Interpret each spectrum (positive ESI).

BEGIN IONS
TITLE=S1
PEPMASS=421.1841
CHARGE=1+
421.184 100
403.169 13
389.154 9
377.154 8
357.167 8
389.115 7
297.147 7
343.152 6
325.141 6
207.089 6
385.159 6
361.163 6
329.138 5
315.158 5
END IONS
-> Likely formula C22H28O8 ([M+H]+, ion C22H29O8+). RT 6.1 min.
Peak formulas, by exact mass: m/z 421.184 C22H29O8+ precursor | m/z 361.163 C20H25O6+ | m/z 357.167 C21H25O5+ | m/z 343.152 C20H23O5+ | m/z 325.141 C20H21O4+ | m/z 297.147 C19H21O3+

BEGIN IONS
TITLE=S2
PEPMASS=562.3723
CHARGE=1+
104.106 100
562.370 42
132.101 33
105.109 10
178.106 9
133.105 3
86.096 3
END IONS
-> Likely LDGCC 22:6, CCC=CCC=CCC=CCC=CCC=CCC=CCCC(=O)OCC(O)COC(OCC[N+](C)(C)C)C(=O)[O-] or a close isomer (C32H51NO7, [M+H]+). RT 8.8 min.
Peak formulas, by exact mass: m/z 562.370 C32H52NO7+ precursor | m/z 178.106 C7H16NO4+ | m/z 132.101 C6H14NO2+ | m/z 104.106 C5H14NO+
Structure candidates for C32H51NO7 [M+H]+, most likely first: LDGCC 22:6, CCC=CCC=CCC=CCC=CCC=CCC=CCCC(=O)OCC(O)COC(OCC[N+](C)(C)C)C(=O)[O-], p=0.80 | other, p=0.20

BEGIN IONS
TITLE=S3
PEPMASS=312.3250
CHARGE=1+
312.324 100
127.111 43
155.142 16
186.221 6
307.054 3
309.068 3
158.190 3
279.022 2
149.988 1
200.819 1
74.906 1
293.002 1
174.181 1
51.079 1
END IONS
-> Composition C20H42NO+; not identified further. A better scan would help confirm this. RT 8.4 min.
Peak formulas, by exact mass: m/z 312.324 C20H42NO+ precursor | m/z 186.221 C12H28N+ | m/z 155.142 C10H19O+ | m/z 127.111 C8H15O+

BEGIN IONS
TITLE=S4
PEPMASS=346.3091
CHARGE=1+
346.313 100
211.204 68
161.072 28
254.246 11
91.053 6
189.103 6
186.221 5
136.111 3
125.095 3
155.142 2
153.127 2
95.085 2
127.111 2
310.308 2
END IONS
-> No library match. No confident formula. Fragments with one fitting formula: 136.111 C9H14N+, 91.053 C7H7+. RT 8.4 min.

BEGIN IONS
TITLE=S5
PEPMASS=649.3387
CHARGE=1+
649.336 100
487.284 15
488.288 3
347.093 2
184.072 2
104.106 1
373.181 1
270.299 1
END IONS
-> Likely formula C29H54O14 ([M+Na]+, ion C29H54NaO14+). Class: Glycerolipids. RT 8.6 min.
Peak formulas, by exact mass: m/z 649.336 C29H54NaO14+ precursor | m/z 487.284 C23H44NaO9+ | m/z 347.093 C12H20NaO10+ | m/z 184.072 C9H12O4+•

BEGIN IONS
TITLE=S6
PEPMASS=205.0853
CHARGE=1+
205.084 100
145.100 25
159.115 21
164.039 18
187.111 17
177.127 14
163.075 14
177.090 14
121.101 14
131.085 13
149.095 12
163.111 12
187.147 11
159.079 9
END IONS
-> Composition C12H13O3+; not identified further. May be an in-source fragment. RT 9.7 min.

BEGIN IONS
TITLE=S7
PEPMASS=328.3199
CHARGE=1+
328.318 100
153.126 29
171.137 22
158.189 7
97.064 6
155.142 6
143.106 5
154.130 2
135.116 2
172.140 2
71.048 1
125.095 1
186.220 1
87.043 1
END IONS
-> Tentative composition C20H42NO2+. RT 6.8 min.
Peak formulas, by exact mass: m/z 328.318 C20H42NO2+ precursor | m/z 171.137 C10H19O2+ | m/z 158.189 C10H24N+ | m/z 155.142 C10H19O+ | m/z 153.126 C10H17O+ | m/z 143.106 C8H15O2+ | m/z 135.116 C10H15+ | m/z 97.064 C6H9O+

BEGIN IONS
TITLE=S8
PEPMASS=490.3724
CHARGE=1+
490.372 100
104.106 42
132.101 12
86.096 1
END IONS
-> Likely LDGCC 16:0, CCCCCCCCCCCCCCCC(=O)OCC(O)COC(OCC[N+](C)(C)C)C(=O)[O-] or a close isomer (C26H51NO7, [M+H]+). RT 9.2 min.
Peak formulas, by exact mass: m/z 490.372 C26H52NO7+ precursor | m/z 132.101 C6H14NO2+ | m/z 104.106 C5H14NO+
Structure candidates for C26H51NO7 [M+H]+, most likely first: LDGCC 16:0, CCCCCCCCCCCCCCCC(=O)OCC(O)COC(OCC[N+](C)(C)C)C(=O)[O-], p=0.84 | other, p=0.16

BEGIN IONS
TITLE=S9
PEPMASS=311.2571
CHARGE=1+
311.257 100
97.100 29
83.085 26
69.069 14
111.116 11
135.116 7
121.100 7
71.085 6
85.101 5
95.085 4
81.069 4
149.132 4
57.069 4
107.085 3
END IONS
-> Likely formula C19H36O4 ([M+H-H2O]+, ion C19H35O3+). Class: Glycerolipids. RT 9.8 min.
Peak formulas, by exact mass: m/z 311.257 C19H35O3+ precursor | m/z 149.132 C11H17+ | m/z 135.116 C10H15+ | m/z 121.100 C9H13+ | m/z 111.116 C8H15+ | m/z 107.085 C8H11+ | m/z 97.100 C7H13+ | m/z 95.085 C7H11+ | m/z 85.101 C6H13+ | m/z 83.085 C6H11+ | m/z 81.069 C6H9+ | m/z 71.085 C5H11+ | m/z 69.069 C5H9+ | m/z 57.069 C4H9+

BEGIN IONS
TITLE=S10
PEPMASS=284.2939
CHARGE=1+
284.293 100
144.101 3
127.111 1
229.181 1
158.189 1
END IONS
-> Likely formula C18H37NO ([M+H]+, ion C18H38NO+). RT 6.7 min.

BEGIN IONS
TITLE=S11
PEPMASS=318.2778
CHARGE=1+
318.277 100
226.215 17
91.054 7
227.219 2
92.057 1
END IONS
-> Likely formula C21H36NO ([M]+, ion C21H36NO+). Class: Benzene and substituted derivatives. RT 6.9 min.
Peak formulas, by exact mass: m/z 318.277 C21H36NO+ precursor | m/z 226.215 C14H28NO+ | m/z 91.054 C7H7+
Structure candidates for C21H36NO [M]+, most likely first: CC(=O)CCCCCCCCCC[N+](C)(C)Cc1ccccc1 (in silico), p=0.23 | other, p=0.77

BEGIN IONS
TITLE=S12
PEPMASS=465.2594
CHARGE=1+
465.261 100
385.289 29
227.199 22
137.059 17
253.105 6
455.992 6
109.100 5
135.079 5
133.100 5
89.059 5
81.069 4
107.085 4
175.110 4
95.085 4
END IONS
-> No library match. No confident formula. Fragments with one fitting formula: 135.079 C9H11O+, 133.100 C10H13+, 109.100 C8H13+, 107.085 C8H11+, 95.085 C7H11+, 89.059 C4H9O2+. RT 9.5 min.

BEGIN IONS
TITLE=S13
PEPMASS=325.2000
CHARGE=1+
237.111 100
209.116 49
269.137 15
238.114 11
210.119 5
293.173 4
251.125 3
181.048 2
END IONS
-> Likely formula C18H28O5 ([M+H]+, ion C18H29O5+). RT 9.1 min.
Peak formulas, by exact mass: m/z 293.173 C17H25O4+ | m/z 269.137 C14H21O5+ | m/z 237.111 C13H17O4+ | m/z 209.116 C12H17O3+

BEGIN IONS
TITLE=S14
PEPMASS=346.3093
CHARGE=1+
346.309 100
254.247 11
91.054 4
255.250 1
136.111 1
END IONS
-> Tentatively CC(=O)CCCCCCCCCCCC[N+](C)(C)Cc1ccccc1 or a related isomer (C23H40NO, [M]+). Class: Benzene and substituted derivatives. RT 7.7 min.
Peak formulas, by exact mass: m/z 346.309 C23H40NO+ precursor | m/z 254.247 C16H32NO+ | m/z 136.111 C9H14N+ | m/z 91.054 C7H7+
Structure candidates for C23H40NO [M]+, most likely first: CC(=O)CCCCCCCCCCCC[N+](C)(C)Cc1ccccc1, p=0.51 | other, p=0.49

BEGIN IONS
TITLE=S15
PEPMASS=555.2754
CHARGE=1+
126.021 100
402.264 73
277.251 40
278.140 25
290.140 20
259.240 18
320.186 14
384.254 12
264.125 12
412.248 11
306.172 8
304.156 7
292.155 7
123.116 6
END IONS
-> Likely formula C24H46N2O8S2 ([M+H]+, ion C24H47N2O8S2+). RT 6.8 min.
Peak formulas, by exact mass: m/z 412.248 C22H38NO4S+ | m/z 402.264 C21H40NO4S+ | m/z 384.254 C21H38NO3S+ | m/z 320.186 C15H30NO4S+ | m/z 306.172 C14H28NO4S+ | m/z 304.156 C14H26NO4S+ | m/z 290.140 C13H24NO4S+ | m/z 278.140 C12H24NO4S+ | m/z 277.251 C19H33O+ | m/z 264.125 C11H22NO4S+ | m/z 259.240 C19H31+ | m/z 126.021 C2H8NO3S+ | m/z 123.116 C9H15+

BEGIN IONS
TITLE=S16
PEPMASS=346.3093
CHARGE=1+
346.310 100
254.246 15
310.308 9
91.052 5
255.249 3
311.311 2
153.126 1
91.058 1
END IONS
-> Likely formula C23H40NO ([M]+, ion C23H40NO+). RT 8.0 min.

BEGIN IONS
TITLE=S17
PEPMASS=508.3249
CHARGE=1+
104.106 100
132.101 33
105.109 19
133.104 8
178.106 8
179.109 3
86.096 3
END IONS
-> Likely CCC=CCC=CCC=CCC=CCC=CCC(=O)OCC(O)COC(OCC[N+](C)(C)C)C(=O)[O-] or a close isomer (C28H45NO7, [M+H]+). RT 8.2 min.
Peak formulas, by exact mass: m/z 178.106 C7H16NO4+ | m/z 132.101 C6H14NO2+ | m/z 104.106 C5H14NO+
Structure candidates for C28H45NO7 [M+H]+, most likely first: CCC=CCC=CCC=CCC=CCC=CCC(=O)OCC(O)COC(OCC[N+](C)(C)C)C(=O)[O-], p=0.70 | other, p=0.30

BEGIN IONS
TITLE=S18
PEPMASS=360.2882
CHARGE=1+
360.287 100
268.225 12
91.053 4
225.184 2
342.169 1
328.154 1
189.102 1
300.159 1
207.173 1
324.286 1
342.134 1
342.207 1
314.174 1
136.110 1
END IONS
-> Likely formula C23H38NO2 ([M]+, ion C23H38NO2+). RT 6.2 min.
Peak formulas, by exact mass: m/z 360.287 C23H38NO2+ precursor | m/z 268.225 C16H30NO2+ | m/z 225.184 C14H25O2+ | m/z 207.173 C14H23O+ | m/z 136.110 C9H14N+ | m/z 91.053 C7H7+

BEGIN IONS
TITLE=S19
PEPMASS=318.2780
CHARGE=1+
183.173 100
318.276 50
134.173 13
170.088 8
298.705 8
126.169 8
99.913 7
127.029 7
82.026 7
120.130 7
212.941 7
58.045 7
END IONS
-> Tentative composition C21H36NO+. RT 7.7 min.
Peak formulas, by exact mass: m/z 318.276 C21H36NO+ precursor | m/z 183.173 C12H23O+

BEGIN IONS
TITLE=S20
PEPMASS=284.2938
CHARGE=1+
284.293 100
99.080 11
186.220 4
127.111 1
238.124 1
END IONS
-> Likely formula C18H37NO ([M+H]+, ion C18H38NO+). RT 7.2 min.
Peak formulas, by exact mass: m/z 284.293 C18H38NO+ precursor | m/z 186.220 C12H28N+ | m/z 127.111 C8H15O+ | m/z 99.080 C6H11O+

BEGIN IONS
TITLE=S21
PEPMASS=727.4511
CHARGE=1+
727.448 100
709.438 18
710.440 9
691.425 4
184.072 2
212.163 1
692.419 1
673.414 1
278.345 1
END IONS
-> Likely formula C41H62N2O9 ([M+H]+, ion C41H63N2O9+). RT 7.3 min.
Peak formulas, by exact mass: m/z 727.448 C41H63N2O9+ precursor | m/z 709.438 C41H61N2O8+ | m/z 691.425 C41H59N2O7+ | m/z 212.163 C12H22NO2+

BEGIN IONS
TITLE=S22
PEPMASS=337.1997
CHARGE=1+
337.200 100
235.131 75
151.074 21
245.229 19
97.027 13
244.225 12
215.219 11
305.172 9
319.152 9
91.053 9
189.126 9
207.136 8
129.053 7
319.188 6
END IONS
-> Likely formula C19H28O5 ([M+H]+, ion C19H29O5+). RT 6.6 min.
Peak formulas, by exact mass: m/z 337.200 C19H29O5+ precursor | m/z 319.188 C19H27O4+ | m/z 305.172 C18H25O4+ | m/z 235.131 C14H19O3+ | m/z 207.136 C13H19O2+ | m/z 189.126 C13H17O+ | m/z 151.074 C9H11O2+ | m/z 129.053 C6H9O3+ | m/z 97.027 C5H5O2+ | m/z 91.053 C7H7+

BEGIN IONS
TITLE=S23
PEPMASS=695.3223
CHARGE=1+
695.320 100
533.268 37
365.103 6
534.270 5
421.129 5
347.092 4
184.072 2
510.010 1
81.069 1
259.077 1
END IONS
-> Tentative composition C33H52NaO14+. RT 8.0 min.
Peak formulas, by exact mass: m/z 695.320 C33H52NaO14+ precursor | m/z 533.268 C27H42NaO9+ | m/z 421.129 C15H26NaO12+ | m/z 365.103 C12H22NaO11+ | m/z 347.092 C12H20NaO10+

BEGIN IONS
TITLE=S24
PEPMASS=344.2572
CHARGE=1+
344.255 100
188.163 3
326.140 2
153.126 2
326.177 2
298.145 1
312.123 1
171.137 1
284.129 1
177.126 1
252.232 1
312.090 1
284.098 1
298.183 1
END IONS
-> Composition C22H34NO2+; not identified further. RT 5.9 min.

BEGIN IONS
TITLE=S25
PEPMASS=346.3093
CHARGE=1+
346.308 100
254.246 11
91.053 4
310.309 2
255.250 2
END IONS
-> Tentatively CC(=O)CCCCCCCCCCCC[N+](C)(C)Cc1ccccc1 or a related isomer (C23H40NO, [M]+). Class: Benzene and substituted derivatives. RT 7.7 min.
Peak formulas, by exact mass: m/z 346.308 C23H40NO+ precursor | m/z 254.246 C16H32NO+ | m/z 91.053 C7H7+
Structure candidates for C23H40NO [M]+, most likely first: CC(=O)CCCCCCCCCCCC[N+](C)(C)Cc1ccccc1, p=0.51 | other, p=0.49

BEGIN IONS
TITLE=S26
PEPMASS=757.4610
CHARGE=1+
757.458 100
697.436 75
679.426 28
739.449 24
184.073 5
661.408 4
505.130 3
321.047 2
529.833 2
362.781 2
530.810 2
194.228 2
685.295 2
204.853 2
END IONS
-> Likely formula C42H64N2O10 ([M+H]+, ion C42H65N2O10+). RT 8.0 min.
Peak formulas, by exact mass: m/z 757.458 C42H65N2O10+ precursor | m/z 739.449 C42H63N2O9+ | m/z 697.436 C40H61N2O8+ | m/z 679.426 C40H59N2O7+
Structure candidates for C42H64N2O10 [M+H]+, most likely first: CNCCNCC1(O)C2OC(=O)C=C2C2C(CC3(O)C2(C)CCC2C3(O)CC3CC(C(C)C4CCCC4)CCC4C(O)CCC2(C=O)C34OC(C)=O)C1O (in silico), p=0.05 | CNCCNCC1(O)C2OC(=O)C=C2C2C(CC3(OC(C)=O)C2(C)CCC2C3(O)CC3CC(C(C)C4CCCC4)CCC4C(O)CCC2(C=O)C34O)C1O (in silico), p=0.03 | CNCCNCC1(O)C2OC(=O)C=C2C2C(CC3(O)C2(C)CCC2C3(O)CC3CC(C(C)C4CCCC4)CCC4C(OC(C)=O)CCC2(C=O)C34O)C1O (in silico), p=0.03 | other, p=0.89

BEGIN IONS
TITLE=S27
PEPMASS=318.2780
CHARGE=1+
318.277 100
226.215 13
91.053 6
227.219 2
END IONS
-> Likely formula C21H36NO ([M]+, ion C21H36NO+). Class: Benzene and substituted derivatives. RT 6.5 min.
Peak formulas, by exact mass: m/z 318.277 C21H36NO+ precursor | m/z 226.215 C14H28NO+ | m/z 91.053 C7H7+
Structure candidates for C21H36NO [M]+, most likely first: CC(=O)CCCCCCCCCC[N+](C)(C)Cc1ccccc1 (in silico), p=0.23 | other, p=0.77

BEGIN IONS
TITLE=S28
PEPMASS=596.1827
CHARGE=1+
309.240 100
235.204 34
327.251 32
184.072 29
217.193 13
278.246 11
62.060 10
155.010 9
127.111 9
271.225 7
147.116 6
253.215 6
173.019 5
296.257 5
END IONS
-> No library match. No confident formula. Fragments with one fitting formula: 147.116 C11H15+, 127.111 C8H15O+, 62.060 C2H8NO+. RT 8.1 min.

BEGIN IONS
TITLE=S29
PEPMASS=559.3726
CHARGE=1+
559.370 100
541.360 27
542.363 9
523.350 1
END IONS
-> Tentative composition C32H51N2O6+. RT 6.8 min.
Peak formulas, by exact mass: m/z 559.370 C32H51N2O6+ precursor | m/z 541.360 C32H49N2O5+ | m/z 523.350 C32H47N2O4+
Structure candidates for C32H50N2O6 [M+H]+, most likely first: CC1CC(C)CC(C)C(O)C(C#N)=CC=CCC(C2CCCC2C(=O)N2CCOCC2)OC(=O)CC(O)C(C)C1, p=0.12 | CC1(C)CC(C(CC(=O)O)NC(=O)CON=C2C=C3CCC4C(CCC5(C)C4CCC5(C)O)C3(C)CC2)CCO1, p=0.04 | other, p=0.84

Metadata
Source given for the study: environmental samples
Acquired on: LTQ Orbitrap Elite
Study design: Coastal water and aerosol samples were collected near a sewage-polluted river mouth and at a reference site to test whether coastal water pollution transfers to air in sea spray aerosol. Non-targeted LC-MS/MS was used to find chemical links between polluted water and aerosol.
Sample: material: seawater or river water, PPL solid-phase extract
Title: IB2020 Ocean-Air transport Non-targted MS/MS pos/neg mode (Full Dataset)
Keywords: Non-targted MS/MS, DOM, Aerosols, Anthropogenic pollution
